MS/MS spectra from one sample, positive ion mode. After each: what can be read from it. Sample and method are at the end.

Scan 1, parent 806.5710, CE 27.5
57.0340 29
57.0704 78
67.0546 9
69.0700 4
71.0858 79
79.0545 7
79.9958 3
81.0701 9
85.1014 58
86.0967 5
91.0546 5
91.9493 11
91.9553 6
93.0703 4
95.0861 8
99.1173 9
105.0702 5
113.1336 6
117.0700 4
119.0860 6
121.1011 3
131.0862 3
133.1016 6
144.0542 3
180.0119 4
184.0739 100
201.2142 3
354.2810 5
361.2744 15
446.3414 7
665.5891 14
Tentatively the lipid PC 38:6 (C46H80NO8P, [M+H]+). Estimated probability 0.67. The spectrum may be mixed. tR 14.7 min.
Assigned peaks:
  57.0340 C3H5O+
  57.0704 C4H9+
  67.0546 C5H7+
  69.0700 C5H9+
  71.0858 C5H11+
  79.0545 C6H7+
  81.0701 C6H9+
  85.1014 C6H13+
  86.0967 C5H12N+
  91.0546 C7H7+
  93.0703 C7H9+
  95.0861 C7H11+
  99.1173 C7H15+
  105.0702 C8H9+
  113.1336 C8H17+
  117.0700 C9H9+
  119.0860 C9H11+
  133.1016 C10H13+
  184.0739 C5H15NO4P+
  361.2744 C23H37O3+
  446.3414 C24H49NO4P+
  665.5891 C45H77O3+

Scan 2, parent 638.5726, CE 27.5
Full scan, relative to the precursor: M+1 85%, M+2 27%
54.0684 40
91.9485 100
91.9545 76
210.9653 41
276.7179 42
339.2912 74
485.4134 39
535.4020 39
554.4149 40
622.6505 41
Tentative composition C39H76NO5+. Much of the strong signal is not assigned to this ion. tR 14.8 min.

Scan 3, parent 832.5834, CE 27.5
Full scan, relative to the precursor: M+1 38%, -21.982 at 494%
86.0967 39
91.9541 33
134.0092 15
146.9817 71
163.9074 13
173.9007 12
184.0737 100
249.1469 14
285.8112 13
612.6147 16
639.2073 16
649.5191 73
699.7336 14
C48H83NO8P+; most likely C48H82NO8P as [M+H]+. No structure assigned. Class: Glycerophospholipids. A better scan would help confirm this. Estimated probability 0.92. tR 14.8 min.
Assigned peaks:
  86.0967 C5H12N+
  134.0092 C3H4NO5+
  184.0737 C5H15NO4P+
  612.6147 C42H78NO+

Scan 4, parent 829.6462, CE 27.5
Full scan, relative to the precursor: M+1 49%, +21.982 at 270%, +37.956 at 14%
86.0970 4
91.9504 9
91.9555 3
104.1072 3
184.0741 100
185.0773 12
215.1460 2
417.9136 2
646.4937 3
Tentative composition C47H91NO8P+. tR 14.8 min.

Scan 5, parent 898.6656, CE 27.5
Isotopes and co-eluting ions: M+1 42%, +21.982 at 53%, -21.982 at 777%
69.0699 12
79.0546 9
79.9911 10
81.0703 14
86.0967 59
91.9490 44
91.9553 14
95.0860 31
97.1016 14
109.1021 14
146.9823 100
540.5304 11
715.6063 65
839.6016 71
C52H94NNaO7P+; most likely C52H94NO7P as [M+Na]+. No structure assigned. Estimated probability 0.86. tR 14.9 min.
Assigned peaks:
  69.0699 C5H9+
  79.0546 C6H7+
  81.0703 C6H9+
  86.0967 C5H12N+
  95.0860 C7H11+
  97.1016 C7H13+
  109.1021 C8H13+
  146.9823 C2H5NaO4P+
  839.6016 C49H85NaO7P+

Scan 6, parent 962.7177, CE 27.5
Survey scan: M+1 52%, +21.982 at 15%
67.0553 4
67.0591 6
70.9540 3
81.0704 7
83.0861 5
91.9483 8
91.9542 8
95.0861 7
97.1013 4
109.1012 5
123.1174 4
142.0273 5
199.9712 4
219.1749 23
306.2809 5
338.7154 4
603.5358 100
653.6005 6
Small ions: 95.0861 C7H11+, 81.0704 C6H9+. No formula scored well. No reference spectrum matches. tR 14.9 min.

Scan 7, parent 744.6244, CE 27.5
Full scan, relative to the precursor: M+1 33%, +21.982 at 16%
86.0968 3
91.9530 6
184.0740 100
Tentatively the lipid PC O-35:0 (C43H88NO7P, [M+H-H2O]+). Estimated probability 0.55. tR 14.9 min.
Assigned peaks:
  184.0740 C5H15NO4P+

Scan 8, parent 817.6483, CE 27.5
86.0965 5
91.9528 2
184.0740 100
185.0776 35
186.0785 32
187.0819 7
[M+H]+ of PC 38:1, C46H90NO8P. What was isolated is the M+1 isotope of that ion. Estimated probability 0.93. The spectrum may be mixed. tR 14.9 min.

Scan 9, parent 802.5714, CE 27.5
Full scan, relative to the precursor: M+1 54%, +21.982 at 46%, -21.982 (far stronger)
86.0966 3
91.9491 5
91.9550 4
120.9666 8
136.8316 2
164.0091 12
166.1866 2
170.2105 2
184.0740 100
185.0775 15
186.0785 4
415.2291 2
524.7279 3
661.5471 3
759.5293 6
Tentative composition C45H82NNaO7P+. This ion alone may not settle the call. Estimated probability 0.59. tR 14.9 min.
Assigned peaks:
  164.0091 C2H8NNaO4P+
  759.5293 C43H77NaO7P+

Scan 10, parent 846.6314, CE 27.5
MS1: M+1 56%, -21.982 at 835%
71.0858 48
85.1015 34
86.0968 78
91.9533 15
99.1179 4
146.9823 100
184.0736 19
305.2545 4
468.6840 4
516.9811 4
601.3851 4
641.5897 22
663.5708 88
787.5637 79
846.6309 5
Likely the lipid PC O-40:4 (C48H90NO7P, [M+Na]+). This ion alone may not settle the call. Estimated probability 0.70. tR 14.9 min.
Assigned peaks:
  71.0858 C5H11+
  85.1015 C6H13+
  86.0968 C5H12N+
  99.1179 C7H15+
  146.9823 C2H5NaO4P+
  787.5637 C45H81NaO7P+
  846.6309 C48H90NNaO7P+ precursor

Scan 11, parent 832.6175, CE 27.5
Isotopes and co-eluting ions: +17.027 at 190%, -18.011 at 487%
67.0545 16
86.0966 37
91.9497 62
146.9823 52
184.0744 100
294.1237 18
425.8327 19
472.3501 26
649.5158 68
Small ions: 86.0966 C5H12N+, 67.0545 C5H7+. No formula scored well. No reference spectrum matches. tR 14.9 min.

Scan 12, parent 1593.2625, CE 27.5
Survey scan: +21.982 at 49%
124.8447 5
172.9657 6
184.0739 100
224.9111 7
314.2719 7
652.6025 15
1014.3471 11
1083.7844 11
Tentatively the lipid PC 36:1 (C44H86NO8P, [2M+NH4]+). This ion alone may not settle the call. Estimated probability 0.65. tR 14.9 min.
Assigned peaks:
  184.0739 C5H15NO4P+

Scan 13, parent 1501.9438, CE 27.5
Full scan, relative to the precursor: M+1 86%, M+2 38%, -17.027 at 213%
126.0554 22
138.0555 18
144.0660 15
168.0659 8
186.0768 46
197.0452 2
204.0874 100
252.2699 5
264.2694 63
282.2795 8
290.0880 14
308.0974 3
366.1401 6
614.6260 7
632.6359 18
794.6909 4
C73H137N4O27+; most likely C73H133N3O27 as [M+NH4]+. No structure assigned. This ion alone may not settle the call. Estimated probability 0.72. tR 14.9 min.
Assigned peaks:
  126.0554 C6H8NO2+
  138.0555 C7H8NO2+
  144.0660 C6H10NO3+
  168.0659 C8H10NO3+
  186.0768 C8H12NO4+
  204.0874 C8H14NO5+
  252.2699 C17H34N+
  264.2694 C18H34N+
  282.2795 C18H36NO+
  290.0880 C11H16NO8+
  366.1401 C14H24NO10+

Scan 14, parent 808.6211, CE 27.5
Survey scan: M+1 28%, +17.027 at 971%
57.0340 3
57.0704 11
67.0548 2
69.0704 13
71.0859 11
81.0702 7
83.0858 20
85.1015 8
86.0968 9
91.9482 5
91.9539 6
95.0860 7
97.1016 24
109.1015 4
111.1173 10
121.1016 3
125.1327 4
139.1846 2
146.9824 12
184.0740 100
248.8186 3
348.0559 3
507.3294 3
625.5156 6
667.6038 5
Tentative composition C47H87NO7P+. tR 14.9 min.
Assigned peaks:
  57.0704 C4H9+
  69.0704 C5H9+
  71.0859 C5H11+
  81.0702 C6H9+
  83.0858 C6H11+
  85.1015 C6H13+
  86.0968 C5H12N+
  95.0860 C7H11+
  97.1016 C7H13+
  109.1015 C8H13+
  111.1173 C8H15+
  184.0740 C5H15NO4P+
  667.6038 C45H79O3+

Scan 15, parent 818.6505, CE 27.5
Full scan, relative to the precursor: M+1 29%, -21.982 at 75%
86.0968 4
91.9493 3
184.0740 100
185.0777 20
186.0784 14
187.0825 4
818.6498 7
Likely the lipid PC 38:1 (C46H90NO8P, [M+H]+). What was isolated is the M+2 isotope of that ion. Estimated probability 0.86. tR 14.9 min.

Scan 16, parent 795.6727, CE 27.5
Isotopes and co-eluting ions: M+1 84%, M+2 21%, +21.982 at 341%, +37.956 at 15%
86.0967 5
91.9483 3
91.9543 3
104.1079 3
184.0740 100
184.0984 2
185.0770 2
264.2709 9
Tentative composition C47H92N2O5P+. This ion alone may not settle the call. Estimated probability 0.80. tR 14.9 min.
Assigned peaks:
  86.0967 C5H12N+
  184.0740 C5H15NO4P+
  264.2709 C18H34N+

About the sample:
Sample origin: Mus musculus
Mass spectrometer: Thermo Q Exactive Orbitrap
Material: blood plasma
Medium: high-fat diet
Treatment: vehicle
Run details: diet: HFD; chromatography: Reversed phase; Thermo Acclaim C30 (150 x 2.1mm,3um)
Data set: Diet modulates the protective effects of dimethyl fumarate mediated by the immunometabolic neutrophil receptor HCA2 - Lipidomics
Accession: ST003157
